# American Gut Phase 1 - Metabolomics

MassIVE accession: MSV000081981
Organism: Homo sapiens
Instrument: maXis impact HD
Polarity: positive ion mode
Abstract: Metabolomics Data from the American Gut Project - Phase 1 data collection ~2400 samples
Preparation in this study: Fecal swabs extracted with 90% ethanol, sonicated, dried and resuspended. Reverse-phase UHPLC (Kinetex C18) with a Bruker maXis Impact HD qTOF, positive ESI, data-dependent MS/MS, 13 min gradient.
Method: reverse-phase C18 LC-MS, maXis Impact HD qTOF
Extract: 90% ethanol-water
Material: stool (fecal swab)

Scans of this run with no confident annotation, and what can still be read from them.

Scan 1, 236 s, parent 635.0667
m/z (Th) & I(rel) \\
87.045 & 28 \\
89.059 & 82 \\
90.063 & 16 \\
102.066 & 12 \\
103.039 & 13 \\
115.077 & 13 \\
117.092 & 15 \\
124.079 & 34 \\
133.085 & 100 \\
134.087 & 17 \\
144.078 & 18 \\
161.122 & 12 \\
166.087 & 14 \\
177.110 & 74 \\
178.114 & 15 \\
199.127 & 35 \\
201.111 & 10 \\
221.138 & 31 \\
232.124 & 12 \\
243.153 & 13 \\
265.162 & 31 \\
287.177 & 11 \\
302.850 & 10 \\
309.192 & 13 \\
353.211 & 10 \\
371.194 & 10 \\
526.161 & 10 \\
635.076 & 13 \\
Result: By mass alone: 166.087 C9H12NO2+, 117.092 C6H13O2+, 103.039 C4H7O3+, 89.059 C4H9O2+. Formula: undetermined. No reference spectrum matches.

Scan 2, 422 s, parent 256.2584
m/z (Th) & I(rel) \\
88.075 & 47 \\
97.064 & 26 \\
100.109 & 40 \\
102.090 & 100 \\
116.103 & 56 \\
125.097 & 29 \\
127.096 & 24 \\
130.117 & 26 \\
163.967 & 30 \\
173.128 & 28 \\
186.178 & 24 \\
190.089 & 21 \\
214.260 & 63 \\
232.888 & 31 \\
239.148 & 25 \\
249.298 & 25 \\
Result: Formula: undetermined. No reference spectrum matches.

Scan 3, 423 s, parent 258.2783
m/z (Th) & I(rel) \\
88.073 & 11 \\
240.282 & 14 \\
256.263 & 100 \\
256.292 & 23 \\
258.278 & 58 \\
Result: Best ion formula, uncertain: C16H36NO+.

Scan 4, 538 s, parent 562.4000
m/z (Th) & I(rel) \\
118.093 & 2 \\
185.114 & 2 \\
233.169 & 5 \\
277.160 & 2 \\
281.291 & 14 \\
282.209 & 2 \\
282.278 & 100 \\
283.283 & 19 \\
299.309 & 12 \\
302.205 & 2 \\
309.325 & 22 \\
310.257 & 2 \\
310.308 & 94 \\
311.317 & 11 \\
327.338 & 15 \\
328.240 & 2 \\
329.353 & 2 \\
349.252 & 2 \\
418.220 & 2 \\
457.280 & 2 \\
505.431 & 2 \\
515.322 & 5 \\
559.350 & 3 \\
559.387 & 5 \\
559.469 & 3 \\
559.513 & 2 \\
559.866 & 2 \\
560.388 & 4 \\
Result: Best ion formula, uncertain: C33H57NO4P+.
